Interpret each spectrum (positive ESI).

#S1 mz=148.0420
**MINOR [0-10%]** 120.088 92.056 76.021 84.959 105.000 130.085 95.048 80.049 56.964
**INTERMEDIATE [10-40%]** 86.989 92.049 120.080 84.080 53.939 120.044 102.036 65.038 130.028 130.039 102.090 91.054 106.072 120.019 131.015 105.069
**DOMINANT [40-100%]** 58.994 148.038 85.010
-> Losses from the precursor: NH3 to 131.015, CH2O2 to 102.036. Formula candidates: C5H10NO2S+, score 0.80. If C5H10NO2S+: main product ions: 131.015 C5H7O2S+, 105.000 C3H5O2S+, 102.036 C4H8NS+, 86.989 C3H3OS+, 85.010 C4H5S+, 84.080 C5H10N+, 80.049 C5H6N+, 76.021 C2H6NS+, 65.038 C5H5+, 58.994 C2H3S+. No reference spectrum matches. tR 2.6 min.

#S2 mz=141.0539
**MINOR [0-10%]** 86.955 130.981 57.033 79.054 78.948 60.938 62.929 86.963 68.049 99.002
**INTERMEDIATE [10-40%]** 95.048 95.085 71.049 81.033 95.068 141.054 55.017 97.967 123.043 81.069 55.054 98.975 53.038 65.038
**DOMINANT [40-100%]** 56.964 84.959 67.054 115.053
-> Best ion formula, uncertain: C7H9O3+. tR 2.7 min.

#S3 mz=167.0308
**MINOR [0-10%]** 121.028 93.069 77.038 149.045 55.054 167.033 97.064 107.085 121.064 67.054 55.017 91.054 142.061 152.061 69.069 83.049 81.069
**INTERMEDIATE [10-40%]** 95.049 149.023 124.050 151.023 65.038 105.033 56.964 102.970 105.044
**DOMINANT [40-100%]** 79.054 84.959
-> Best ion formula, uncertain: C6H8NaO4+. tR 2.7 min.

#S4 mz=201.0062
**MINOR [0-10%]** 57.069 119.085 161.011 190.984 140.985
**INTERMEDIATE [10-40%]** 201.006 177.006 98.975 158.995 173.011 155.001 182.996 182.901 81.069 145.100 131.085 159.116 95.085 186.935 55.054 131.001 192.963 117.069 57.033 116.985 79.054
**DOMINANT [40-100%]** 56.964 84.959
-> Likely calcium adduct ion: CaC6H9O5+. Confidence 0.59. tR 2.8 min.

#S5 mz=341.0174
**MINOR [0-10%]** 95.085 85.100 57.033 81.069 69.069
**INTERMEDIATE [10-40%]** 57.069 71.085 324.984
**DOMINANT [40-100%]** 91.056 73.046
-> Reads as metal adduct ion. Confidence 0.82. tR 3.0 min.

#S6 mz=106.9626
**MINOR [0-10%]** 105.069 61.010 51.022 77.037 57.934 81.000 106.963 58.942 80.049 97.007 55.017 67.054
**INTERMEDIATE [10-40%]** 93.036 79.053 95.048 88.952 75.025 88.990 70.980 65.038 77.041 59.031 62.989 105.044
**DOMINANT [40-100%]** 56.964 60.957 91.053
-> Losses from the precursor: H2O to 88.952, CH2O2 to 60.957. No confident formula. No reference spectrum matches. tR 3.0 min.

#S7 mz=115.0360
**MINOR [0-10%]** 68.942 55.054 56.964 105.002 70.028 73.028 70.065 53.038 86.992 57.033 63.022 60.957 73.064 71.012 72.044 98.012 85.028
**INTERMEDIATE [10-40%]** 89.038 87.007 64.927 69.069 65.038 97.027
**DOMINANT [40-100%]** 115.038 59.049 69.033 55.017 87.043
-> C5H7O3+; most likely C5H6O3 as [M+H]+. No structure assigned. Confidence 0.76. tR 3.1 min.
Assigned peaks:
  53.038 C4H5+ loss of CH2O3
  55.017 C3H3O+ loss of C2H4O2
  57.033 C3H5O+ loss of C2H2O2
  59.049 C3H7O+ loss of C2O2
  69.033 C4H5O+ loss of CH2O2
  71.012 C3H3O2+ loss of C2H4O
  73.028 C3H5O2+ loss of C2H2O
  87.007 C3H3O3+ loss of C2H4
  87.043 C4H7O2+ loss of CO
  97.027 C5H5O2+ loss of H2O
  115.038 C5H7O3+ precursor

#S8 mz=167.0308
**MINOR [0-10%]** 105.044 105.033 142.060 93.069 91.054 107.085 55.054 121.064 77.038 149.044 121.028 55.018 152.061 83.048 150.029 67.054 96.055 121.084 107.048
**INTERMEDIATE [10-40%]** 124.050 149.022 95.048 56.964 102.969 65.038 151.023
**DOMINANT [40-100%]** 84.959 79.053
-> Best ion formula, uncertain: C6H8NaO4+. tR 3.1 min.

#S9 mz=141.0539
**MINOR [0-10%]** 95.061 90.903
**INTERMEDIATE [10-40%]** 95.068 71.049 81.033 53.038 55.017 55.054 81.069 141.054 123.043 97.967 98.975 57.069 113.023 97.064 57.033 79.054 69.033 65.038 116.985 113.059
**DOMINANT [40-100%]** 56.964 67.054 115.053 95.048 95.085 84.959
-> Best ion formula, uncertain: C7H9O3+. Confidence 0.81. tR 3.3 min.
Assigned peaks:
  53.038 C4H5+ loss of C3H4O3
  55.017 C3H3O+ loss of C4H6O2
  55.054 C4H7+ loss of C3H2O3
  57.033 C3H5O+ loss of C4H4O2
  57.069 C4H9+ loss of C3O3
  65.038 C5H5+ loss of C2H4O3
  67.054 C5H7+ loss of C2H2O3
  69.033 C4H5O+ loss of C3H4O2
  71.049 C4H7O+ loss of C3H2O2
  79.054 C6H7+ loss of CH2O3
  81.033 C5H5O+ loss of C2H4O2
  95.048 C6H7O+ loss of CH2O2
  97.064 C6H9O+ loss of CO2
  113.023 C5H5O3+ loss of C2H4
  113.059 C6H9O2+ loss of CO
  123.043 C7H7O2+ loss of H2O
  141.054 C7H9O3+ precursor

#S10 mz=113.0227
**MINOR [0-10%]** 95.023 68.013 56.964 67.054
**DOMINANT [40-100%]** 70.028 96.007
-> Best ion formula, uncertain: C5H5O3+. Much of the strong signal is not assigned to this ion. tR 3.4 min.

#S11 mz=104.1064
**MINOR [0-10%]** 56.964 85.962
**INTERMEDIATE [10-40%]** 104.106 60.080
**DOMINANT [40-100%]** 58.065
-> [M]+ of C5H14NO; a weak lead is Choline, C[N+](C)(C)CCO or something close to it. Likely class: Organonitrogen compounds. Confidence 0.61. tR 3.5 min.
Assigned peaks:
  58.065 C3H8N+ loss of C2H6O
  60.080 C3H10N+ loss of C2H4O
  104.106 C5H14NO+ precursor
Chance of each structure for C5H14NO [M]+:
  Choline, C[N+](C)(C)CCO, p=0.45
  not listed, p=0.55

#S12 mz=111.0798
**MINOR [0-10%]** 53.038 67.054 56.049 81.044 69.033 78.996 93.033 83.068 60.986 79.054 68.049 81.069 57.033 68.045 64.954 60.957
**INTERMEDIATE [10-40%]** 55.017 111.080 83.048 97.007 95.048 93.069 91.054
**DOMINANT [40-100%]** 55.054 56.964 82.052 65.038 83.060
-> C7H11O+; most likely C7H10O as [M+H]+. No structure assigned. Confidence 0.84. tR 3.5 min.
Assigned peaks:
  53.038 C4H5+ loss of C3H6O
  55.017 C3H3O+ loss of C4H8
  55.054 C4H7+ loss of C3H4O
  57.033 C3H5O+ loss of C4H6
  65.038 C5H5+ loss of C2H6O
  67.054 C5H7+ loss of C2H4O
  69.033 C4H5O+ loss of C3H6
  79.054 C6H7+ loss of CH4O
  81.069 C6H9+ loss of CH2O
  83.048 C5H7O+ loss of C2H4
  93.069 C7H9+ loss of H2O
  95.048 C6H7O+ loss of CH4
  111.080 C7H11O+ precursor

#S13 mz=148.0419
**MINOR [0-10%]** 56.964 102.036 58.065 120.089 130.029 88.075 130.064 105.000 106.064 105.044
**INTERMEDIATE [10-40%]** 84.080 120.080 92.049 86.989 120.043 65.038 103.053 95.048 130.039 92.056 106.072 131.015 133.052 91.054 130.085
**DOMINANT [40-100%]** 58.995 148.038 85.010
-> Losses from the precursor: NH3 to 131.015. Formula candidates: C5H10NO2S+, score 0.71. If C5H10NO2S+: peaks explained: 131.015 C5H7O2S+, 105.000 C3H5O2S+, 102.036 C4H8NS+, 88.075 C4H10NO+, 86.989 C3H3OS+, 85.010 C4H5S+, 84.080 C5H10N+, 65.038 C5H5+, 58.995 C2H3S+, 58.065 C3H8N+. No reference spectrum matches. tR 3.5 min.

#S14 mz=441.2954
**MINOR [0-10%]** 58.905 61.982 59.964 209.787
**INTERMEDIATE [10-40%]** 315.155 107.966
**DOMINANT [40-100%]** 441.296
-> [M+Na]+ of C26H42O4; a weak lead is Diisononyl phthalate, CC(C)CCCCCCOC(=O)c1ccccc1C(=O)OCCCCCCC(C)C or something close to it. tR 3.6 min.

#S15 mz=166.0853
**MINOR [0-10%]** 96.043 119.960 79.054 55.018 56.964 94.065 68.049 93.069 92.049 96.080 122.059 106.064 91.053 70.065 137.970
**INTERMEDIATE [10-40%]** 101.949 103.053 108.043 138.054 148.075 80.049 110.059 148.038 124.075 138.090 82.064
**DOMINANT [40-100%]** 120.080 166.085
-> [M+H]+ of C9H11NO2; best candidate, uncertain: Phenylalanine, NC(Cc1ccccc1)C(=O)O. Confidence 0.57. tR 3.7 min.
Assigned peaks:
  55.018 C3H3O+
  68.049 C4H6N+ loss of C5H6O2
  70.065 C4H8N+ loss of C5H4O2
  79.054 C6H7+ loss of C3H5NO2
  80.049 C5H6N+ loss of C4H6O2
  82.064 C5H8N+ loss of C4H4O2
  91.053 C7H7+ loss of C2H5NO2
  92.049 C6H6N+ loss of C3H6O2
  93.069 C7H9+ loss of C2H3NO2
  94.065 C6H8N+ loss of C3H4O2
  96.043 C5H6NO+ loss of C4H6O
  96.080 C6H10N+ loss of C3H2O2
  103.053 C8H7+ loss of CH5NO2
  106.064 C7H8N+ loss of C2H4O2
  108.043 C6H6NO+ loss of C3H6O
  110.059 C6H8NO+ loss of C3H4O
  120.080 C8H10N+ loss of CH2O2
  122.059 C7H8NO+ loss of C2H4O
  124.075 C7H10NO+ loss of C2H2O
  138.054 C7H8NO2+ loss of C2H4
  138.090 C8H12NO+ loss of CO
  148.075 C9H10NO+ loss of H2O
  166.085 C9H12NO2+ precursor
Chance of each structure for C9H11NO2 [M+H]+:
  Phenylalanine, NC(Cc1ccccc1)C(=O)O, p=0.57
  not listed, p=0.43

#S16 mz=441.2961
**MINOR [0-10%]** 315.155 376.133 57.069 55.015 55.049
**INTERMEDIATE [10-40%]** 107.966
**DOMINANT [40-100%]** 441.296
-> Best ion formula, uncertain: C26H42NaO4+. tR 4.0 min.

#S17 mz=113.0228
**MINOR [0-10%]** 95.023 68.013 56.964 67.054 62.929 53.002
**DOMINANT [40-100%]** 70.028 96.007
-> Best ion formula, uncertain: C5H5O3+. Much of the strong signal is not assigned to this ion. tR 4.0 min.

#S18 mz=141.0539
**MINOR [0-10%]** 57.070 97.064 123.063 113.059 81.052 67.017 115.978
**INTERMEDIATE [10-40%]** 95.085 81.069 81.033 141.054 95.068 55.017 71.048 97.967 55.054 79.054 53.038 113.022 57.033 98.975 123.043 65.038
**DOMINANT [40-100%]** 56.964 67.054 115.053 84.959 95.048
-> Best ion formula, uncertain: C7H9O3+. Confidence 0.81. tR 4.1 min.
Assigned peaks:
  53.038 C4H5+ loss of C3H4O3
  55.017 C3H3O+ loss of C4H6O2
  55.054 C4H7+ loss of C3H2O3
  57.033 C3H5O+ loss of C4H4O2
  57.070 C4H9+ loss of C3O3
  65.038 C5H5+ loss of C2H4O3
  67.017 C4H3O+ loss of C3H6O2
  67.054 C5H7+ loss of C2H2O3
  71.048 C4H7O+ loss of C3H2O2
  79.054 C6H7+ loss of CH2O3
  81.033 C5H5O+ loss of C2H4O2
  95.048 C6H7O+ loss of CH2O2
  97.064 C6H9O+ loss of CO2
  113.022 C5H5O3+ loss of C2H4
  113.059 C6H9O2+ loss of CO
  123.043 C7H7O2+ loss of H2O
  141.054 C7H9O3+ precursor

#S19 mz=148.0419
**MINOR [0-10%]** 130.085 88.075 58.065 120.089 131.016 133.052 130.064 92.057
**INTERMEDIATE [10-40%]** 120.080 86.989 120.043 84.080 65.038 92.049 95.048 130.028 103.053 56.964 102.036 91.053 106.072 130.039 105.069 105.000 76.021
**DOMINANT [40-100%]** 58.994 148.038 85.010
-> Losses from the precursor: CH2O2 to 102.036. Formula candidates: C5H10NO2S+, score 0.68. If right, neutral C5H9NO2S, [M+H]+. If C5H10NO2S+: peaks explained: 131.016 C5H7O2S+, 105.000 C3H5O2S+, 102.036 C4H8NS+, 88.075 C4H10NO+, 86.989 C3H3OS+, 85.010 C4H5S+, 84.080 C5H10N+, 76.021 C2H6NS+, 65.038 C5H5+, 58.994 C2H3S+, 58.065 C3H8N+. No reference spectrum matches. tR 4.1 min.

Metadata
Mass spectrometer: Orbitrap Fusion Lumos
Study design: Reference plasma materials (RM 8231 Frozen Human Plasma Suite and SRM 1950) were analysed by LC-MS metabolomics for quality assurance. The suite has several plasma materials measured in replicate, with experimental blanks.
Method: C18 HSS T3, positive mode
Run type: blank
Study: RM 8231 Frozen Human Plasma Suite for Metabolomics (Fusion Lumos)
